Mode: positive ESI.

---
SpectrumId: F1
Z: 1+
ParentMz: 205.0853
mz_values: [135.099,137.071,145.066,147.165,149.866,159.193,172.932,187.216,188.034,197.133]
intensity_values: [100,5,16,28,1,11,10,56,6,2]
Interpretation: Composition C12H13O3+; not identified further. This scan alone may not settle the call. Much of the strong signal is not assigned to this ion. Eluted at 21.5 min.

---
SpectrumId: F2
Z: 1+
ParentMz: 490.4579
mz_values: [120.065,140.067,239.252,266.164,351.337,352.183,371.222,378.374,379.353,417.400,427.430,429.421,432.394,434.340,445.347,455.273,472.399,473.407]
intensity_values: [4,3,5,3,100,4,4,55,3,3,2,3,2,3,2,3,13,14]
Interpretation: Composition C28H56N7+; not identified further. This scan alone may not settle the call. Eluted at 21.5 min.

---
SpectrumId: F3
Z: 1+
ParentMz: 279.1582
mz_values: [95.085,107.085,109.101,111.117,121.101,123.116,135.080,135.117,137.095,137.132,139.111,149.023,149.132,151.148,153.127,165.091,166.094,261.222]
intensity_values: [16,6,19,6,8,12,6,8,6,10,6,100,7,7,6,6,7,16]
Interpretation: Likely formula C16H22O4 ([M+H]+, ion C16H23O4+). Class: Benzene and substituted derivatives. Confidence 0.96. Eluted at 21.6 min.
Candidates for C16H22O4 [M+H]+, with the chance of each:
  Dibutyl phthalate, CCCCOC(=O)c1ccccc1C(=O)OCCCC (0.20)
  Diisobutyl phthalate, CC(C)COC(=O)c1ccccc1C(=O)OCC(C)C (0.11)
  MEHP, CCCCC(CC)COC(=O)c1ccccc1C(=O)O (0.06)
  Octyl hydrogen phthalate, CCCCCCCCOC(=O)c1ccccc1C(=O)O (0.04)
  none of these (0.59)
Peak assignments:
  m/z 165.091 C10H13O2+
  m/z 153.127 C10H17O+
  m/z 151.148 C11H19+
  m/z 149.132 C11H17+
  m/z 149.023 C8H5O3+
  m/z 139.111 C9H15O+
  m/z 137.132 C10H17+
  m/z 137.095 C9H13O+
  m/z 135.117 C10H15+
  m/z 135.080 C9H11O+
  m/z 123.116 C9H15+
  m/z 121.101 C9H13+
  m/z 111.117 C8H15+
  m/z 109.101 C8H13+
  m/z 107.085 C8H11+
  m/z 95.085 C7H11+

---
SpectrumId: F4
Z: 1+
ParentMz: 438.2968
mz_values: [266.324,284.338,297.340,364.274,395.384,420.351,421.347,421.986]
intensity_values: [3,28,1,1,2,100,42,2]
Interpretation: Composition C21H45NO6P+; not identified further. This scan alone may not settle the call. Much of the strong signal is not assigned to this ion. Eluted at 21.6 min.

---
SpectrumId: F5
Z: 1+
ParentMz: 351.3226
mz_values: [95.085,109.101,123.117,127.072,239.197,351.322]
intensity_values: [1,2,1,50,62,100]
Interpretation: Likely formula C19H38N6 ([M+H]+, ion C19H39N6+). Confidence 0.80. Eluted at 22.2 min.
Candidates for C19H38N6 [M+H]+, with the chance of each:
  CC(C)(C)CC(C)(C)Nc1nc(N)nc(NC(C)(C)CC(C)(C)C)n1 (in silico) (0.18)
  none of these (0.82)
Peak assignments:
  m/z 351.322 C19H39N6+ precursor
  m/z 239.197 C11H23N6+

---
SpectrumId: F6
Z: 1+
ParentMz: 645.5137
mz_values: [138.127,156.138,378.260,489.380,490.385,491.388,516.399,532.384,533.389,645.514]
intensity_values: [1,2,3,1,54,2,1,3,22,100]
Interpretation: Likely inorganic or metal-containing ion. This scan alone may not settle the call. Confidence 0.78. Eluted at 22.5 min.

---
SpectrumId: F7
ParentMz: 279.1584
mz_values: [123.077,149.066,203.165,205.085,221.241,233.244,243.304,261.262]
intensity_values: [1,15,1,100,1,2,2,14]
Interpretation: Likely formula C16H22O4 ([M+H]+, ion C16H23O4+). This scan alone may not settle the call. Confidence 0.93. Eluted at 22.8 min.
Candidates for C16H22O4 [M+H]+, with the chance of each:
  Dibutyl phthalate, CCCCOC(=O)c1ccccc1C(=O)OCCCC (0.12)
  none of these (0.88)
Peak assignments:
  m/z 205.085 C12H13O3+ (C4H10O lost)

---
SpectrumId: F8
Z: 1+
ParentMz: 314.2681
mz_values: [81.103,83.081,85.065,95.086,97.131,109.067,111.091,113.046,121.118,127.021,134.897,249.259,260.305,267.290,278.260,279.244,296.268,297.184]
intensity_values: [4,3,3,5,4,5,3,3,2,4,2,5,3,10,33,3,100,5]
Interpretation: Best ion formula, uncertain: C18H36NO3+. Much of the strong signal is not assigned to this ion. Eluted at 22.8 min.

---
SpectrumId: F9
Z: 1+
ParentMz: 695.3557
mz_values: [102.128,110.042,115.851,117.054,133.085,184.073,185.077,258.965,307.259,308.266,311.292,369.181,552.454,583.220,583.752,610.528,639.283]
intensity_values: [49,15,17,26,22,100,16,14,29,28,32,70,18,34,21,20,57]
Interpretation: Low-mass fragments fit 117.054 C5H9O3+, 102.128 C6H16N+. Formula: undetermined. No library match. Eluted at 22.8 min.

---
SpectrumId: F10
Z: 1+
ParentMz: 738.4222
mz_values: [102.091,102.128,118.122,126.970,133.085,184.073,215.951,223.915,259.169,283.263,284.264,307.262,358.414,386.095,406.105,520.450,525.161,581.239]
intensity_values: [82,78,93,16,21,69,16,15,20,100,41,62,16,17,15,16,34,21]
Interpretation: Low-mass fragments fit 118.122 C6H16NO+, 102.128 C6H16N+, 102.091 C5H12NO+. Formula: undetermined. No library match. Eluted at 23.1 min.

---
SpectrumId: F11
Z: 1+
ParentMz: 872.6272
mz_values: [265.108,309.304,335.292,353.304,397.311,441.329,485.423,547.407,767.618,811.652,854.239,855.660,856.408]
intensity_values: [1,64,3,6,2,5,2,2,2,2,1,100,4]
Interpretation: Composition C44H90NO15+; not identified further. This scan alone may not settle the call. Much of the strong signal is not assigned to this ion. Eluted at 23.3 min.

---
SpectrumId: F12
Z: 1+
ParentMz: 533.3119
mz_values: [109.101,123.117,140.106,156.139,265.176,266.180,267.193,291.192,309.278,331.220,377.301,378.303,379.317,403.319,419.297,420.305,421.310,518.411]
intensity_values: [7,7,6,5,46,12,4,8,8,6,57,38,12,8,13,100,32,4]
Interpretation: Low-mass fragments fit 156.139 C9H18NO+, 123.117 C9H15+, 109.101 C8H13+. Formula: undetermined. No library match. Eluted at 23.5 min.

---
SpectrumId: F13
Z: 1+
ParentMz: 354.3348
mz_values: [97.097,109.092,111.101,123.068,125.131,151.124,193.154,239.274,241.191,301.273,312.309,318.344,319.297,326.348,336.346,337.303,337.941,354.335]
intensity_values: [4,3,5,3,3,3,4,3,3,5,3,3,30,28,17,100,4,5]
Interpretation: Composition C22H44NO2+; not identified further. This scan alone may not settle the call. Eluted at 23.5 min.

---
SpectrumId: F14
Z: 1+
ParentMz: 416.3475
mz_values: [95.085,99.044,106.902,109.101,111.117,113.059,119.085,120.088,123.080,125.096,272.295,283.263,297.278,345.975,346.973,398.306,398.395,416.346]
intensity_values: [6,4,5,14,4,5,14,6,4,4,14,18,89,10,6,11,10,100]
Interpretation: Low-mass fragments fit 119.085 C9H11+, 109.101 C8H13+, 95.085 C7H11+. Tentative formulas, best first: C22H46N3O4+ (70% of fragment height). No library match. Eluted at 23.6 min.

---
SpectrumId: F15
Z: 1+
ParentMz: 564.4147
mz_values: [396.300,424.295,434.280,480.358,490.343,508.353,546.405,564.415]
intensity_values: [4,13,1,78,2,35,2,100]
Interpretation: Best ion formula, uncertain: C35H54N3O3+. Confidence 0.52. Eluted at 23.6 min.
Peak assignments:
  m/z 564.415 C35H54N3O3+ precursor
  m/z 508.353 C31H46N3O3+ (C4H8 lost)
  m/z 480.358 C30H46N3O2+ (C5H8O lost)
  m/z 424.295 C26H38N3O2+
  m/z 396.300 C25H38N3O+

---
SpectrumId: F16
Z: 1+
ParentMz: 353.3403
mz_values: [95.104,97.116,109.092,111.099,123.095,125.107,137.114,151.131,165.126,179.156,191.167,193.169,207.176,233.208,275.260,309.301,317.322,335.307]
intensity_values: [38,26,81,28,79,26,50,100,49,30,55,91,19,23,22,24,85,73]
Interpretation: Composition C23H45O2+; not identified further. This scan alone may not settle the call. Much of the strong signal is not assigned to this ion. Eluted at 23.7 min.

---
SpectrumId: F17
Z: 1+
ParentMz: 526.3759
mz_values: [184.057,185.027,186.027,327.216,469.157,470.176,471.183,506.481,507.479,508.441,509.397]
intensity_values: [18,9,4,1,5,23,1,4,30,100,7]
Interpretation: Best ion formula, uncertain: C26H55NO7P+. What was isolated is the M+2 isotope of that ion. Eluted at 23.8 min.

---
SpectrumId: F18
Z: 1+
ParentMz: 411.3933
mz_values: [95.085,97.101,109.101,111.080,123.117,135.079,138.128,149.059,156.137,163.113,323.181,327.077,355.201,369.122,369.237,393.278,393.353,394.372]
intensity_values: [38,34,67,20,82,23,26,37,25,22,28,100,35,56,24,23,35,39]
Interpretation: Composition C25H51N2O2+; not identified further. This ion alone may not settle the call. Eluted at 23.8 min.

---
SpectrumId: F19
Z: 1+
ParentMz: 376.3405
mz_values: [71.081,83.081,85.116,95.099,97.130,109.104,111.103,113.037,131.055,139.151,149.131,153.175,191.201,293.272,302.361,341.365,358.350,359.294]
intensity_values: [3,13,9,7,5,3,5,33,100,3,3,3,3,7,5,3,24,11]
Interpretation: Best ion formula, uncertain: C21H46NO4+. This scan alone may not settle the call. Much of the strong signal is not assigned to this ion. Eluted at 23.9 min.

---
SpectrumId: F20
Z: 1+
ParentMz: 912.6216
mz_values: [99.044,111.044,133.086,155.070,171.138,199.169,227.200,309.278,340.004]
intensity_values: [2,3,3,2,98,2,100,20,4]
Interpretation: Best ion formula, uncertain: C46H90NO16+. Confidence 0.57. Eluted at 24.1 min.
Peak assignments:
  m/z 309.278 C20H37O2+
  m/z 227.200 C14H27O2+
  m/z 171.138 C10H19O2+

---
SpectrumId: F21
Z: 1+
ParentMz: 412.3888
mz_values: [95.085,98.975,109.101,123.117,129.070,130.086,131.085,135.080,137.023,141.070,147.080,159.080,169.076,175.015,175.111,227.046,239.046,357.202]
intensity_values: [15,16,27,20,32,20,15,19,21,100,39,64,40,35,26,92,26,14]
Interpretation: Low-mass fragments fit 141.070 C11H9+, 131.085 C10H11+, 130.086 C6H12NO2+, 129.070 C10H9+, 123.117 C9H15+, 109.101 C8H13+, 95.085 C7H11+. Formula: undetermined. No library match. Eluted at 24.1 min.

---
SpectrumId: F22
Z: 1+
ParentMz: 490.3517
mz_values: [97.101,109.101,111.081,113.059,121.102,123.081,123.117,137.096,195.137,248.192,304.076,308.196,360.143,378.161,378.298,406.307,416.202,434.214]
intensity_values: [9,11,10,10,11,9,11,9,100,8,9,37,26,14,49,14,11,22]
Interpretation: Best ion formula, uncertain: C29H48NO5+. Confidence 0.80. Eluted at 24.1 min.
Peak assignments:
  m/z 406.307 C25H42O4+•
  m/z 378.298 C23H40NO3+
  m/z 308.196 C18H28O4+•
  m/z 195.137 C12H19O2+
  m/z 137.096 C9H13O+
  m/z 123.117 C9H15+
  m/z 121.102 C9H13+
  m/z 113.059 C6H9O2+
  m/z 111.081 C7H11O+
  m/z 109.101 C8H13+
  m/z 97.101 C7H13+

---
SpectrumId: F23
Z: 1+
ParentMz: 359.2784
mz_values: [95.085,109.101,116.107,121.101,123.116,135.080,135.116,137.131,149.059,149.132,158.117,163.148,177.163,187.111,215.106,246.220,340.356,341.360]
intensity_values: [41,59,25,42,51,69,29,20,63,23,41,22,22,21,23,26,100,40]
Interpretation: Best ion formula, uncertain: C20H39O5+. The call may need more than this one scan. Confidence 0.58. Eluted at 24.2 min.
Peak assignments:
  m/z 187.111 C13H15O+
  m/z 177.163 C13H21+
  m/z 163.148 C12H19+
  m/z 149.132 C11H17+
  m/z 149.059 C9H9O2+
  m/z 137.131 C10H17+
  m/z 135.116 C10H15+
  m/z 135.080 C9H11O+
  m/z 123.116 C9H15+
  m/z 121.101 C9H13+
  m/z 109.101 C8H13+
  m/z 95.085 C7H11+

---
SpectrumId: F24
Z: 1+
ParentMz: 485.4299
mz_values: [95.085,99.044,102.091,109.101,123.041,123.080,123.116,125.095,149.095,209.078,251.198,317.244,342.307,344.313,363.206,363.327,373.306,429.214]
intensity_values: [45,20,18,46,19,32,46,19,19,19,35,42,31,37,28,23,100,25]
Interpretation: Low-mass fragments fit 123.116 C9H15+, 109.101 C8H13+, 99.044 C5H7O2+, 95.085 C7H11+. Tentative formulas, best first: C28H57N2O4+ (54% of fragment height). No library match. Eluted at 24.3 min.

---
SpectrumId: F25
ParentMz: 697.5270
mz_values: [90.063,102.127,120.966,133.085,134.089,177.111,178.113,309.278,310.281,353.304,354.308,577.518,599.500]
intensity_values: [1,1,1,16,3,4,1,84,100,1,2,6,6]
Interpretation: Best ion formula, uncertain: C36H74NO11+. What was isolated is the M+1 isotope of that ion. Eluted at 24.4 min.

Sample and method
Source: Homo sapiens
Mass spectrometer: LTQ Orbitrap Velos
Time: 24 h
Treatment: mock infection (control)
Material: primary lung fibroblasts
Method: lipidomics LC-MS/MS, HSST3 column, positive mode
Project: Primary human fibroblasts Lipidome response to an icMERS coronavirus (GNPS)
